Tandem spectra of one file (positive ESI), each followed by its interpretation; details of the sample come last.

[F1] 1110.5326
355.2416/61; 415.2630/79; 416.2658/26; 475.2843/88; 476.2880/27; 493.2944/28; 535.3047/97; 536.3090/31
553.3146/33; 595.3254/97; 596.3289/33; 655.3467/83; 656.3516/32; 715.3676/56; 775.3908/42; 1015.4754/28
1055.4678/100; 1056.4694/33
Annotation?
No confident formula. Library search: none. RT = 6.7 min

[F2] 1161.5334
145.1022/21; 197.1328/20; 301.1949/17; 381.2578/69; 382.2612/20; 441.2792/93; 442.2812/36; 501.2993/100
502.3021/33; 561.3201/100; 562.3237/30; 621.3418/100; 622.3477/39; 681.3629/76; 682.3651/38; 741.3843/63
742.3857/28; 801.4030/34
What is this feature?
No confident formula. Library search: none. RT = 6.8 min

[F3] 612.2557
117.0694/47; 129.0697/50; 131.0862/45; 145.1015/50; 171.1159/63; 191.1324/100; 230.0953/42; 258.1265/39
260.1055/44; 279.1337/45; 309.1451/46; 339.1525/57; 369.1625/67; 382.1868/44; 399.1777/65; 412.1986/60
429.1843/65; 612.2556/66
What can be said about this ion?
Fragments with one fitting formula: 145.1015 C11H13+, 129.0697 C10H9+, 117.0694 C9H9+. No confident formula. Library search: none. RT = 6.8 min

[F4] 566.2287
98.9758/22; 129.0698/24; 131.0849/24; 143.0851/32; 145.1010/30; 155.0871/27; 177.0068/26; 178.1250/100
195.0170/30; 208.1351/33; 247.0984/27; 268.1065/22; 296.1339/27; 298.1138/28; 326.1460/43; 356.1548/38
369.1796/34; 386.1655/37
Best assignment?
Precursor loses C6H12O6 to 386.1655. Fragments with one fitting formula: 145.1010 C11H13+, 143.0851 C11H11+, 129.0698 C10H9+. No confident formula. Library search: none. RT = 6.6 min

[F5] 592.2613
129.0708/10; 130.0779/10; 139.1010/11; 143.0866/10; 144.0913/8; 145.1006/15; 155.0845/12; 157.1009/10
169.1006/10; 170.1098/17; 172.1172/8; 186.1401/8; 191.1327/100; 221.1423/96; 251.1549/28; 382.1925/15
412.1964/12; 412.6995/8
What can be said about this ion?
Ion formula probably C28H44NNaO9P+. This scan alone may not settle the call. RT = 6.8 min

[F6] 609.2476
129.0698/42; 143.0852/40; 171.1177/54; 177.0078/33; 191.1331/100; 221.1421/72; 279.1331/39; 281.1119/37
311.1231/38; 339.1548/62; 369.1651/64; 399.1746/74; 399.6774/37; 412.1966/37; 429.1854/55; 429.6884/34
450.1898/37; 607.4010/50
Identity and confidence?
Precursor loses C6H12O6 to 429.1854. Fragments with one fitting formula: 171.1177 C13H15+, 143.0852 C11H11+, 129.0698 C10H9+. No confident formula. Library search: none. RT = 6.7 min

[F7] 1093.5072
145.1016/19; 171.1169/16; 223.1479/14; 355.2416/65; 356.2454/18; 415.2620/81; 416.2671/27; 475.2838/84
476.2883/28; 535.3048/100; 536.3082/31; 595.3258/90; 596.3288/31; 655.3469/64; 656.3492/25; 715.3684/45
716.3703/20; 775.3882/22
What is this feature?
Fragments with one fitting formula: 171.1169 C13H15+, 145.1016 C11H13+. No confident formula. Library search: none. RT = 6.7 min

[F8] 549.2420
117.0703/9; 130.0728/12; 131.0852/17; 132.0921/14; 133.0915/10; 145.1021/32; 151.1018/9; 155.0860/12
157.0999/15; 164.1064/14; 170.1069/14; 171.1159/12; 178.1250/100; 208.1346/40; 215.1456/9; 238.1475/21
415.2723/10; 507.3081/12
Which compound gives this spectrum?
Fragments with one fitting formula: 155.0860 C12H11+, 131.0852 C10H11+, 117.0703 C9H9+. No confident formula. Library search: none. RT = 6.7 min

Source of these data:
Source given for the study: food metagenome
Instrument: maXis
Material: food and beverage
Extract: ethanol
Method: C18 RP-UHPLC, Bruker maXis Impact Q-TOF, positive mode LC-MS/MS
Title: Global Foodomics dataset 3500
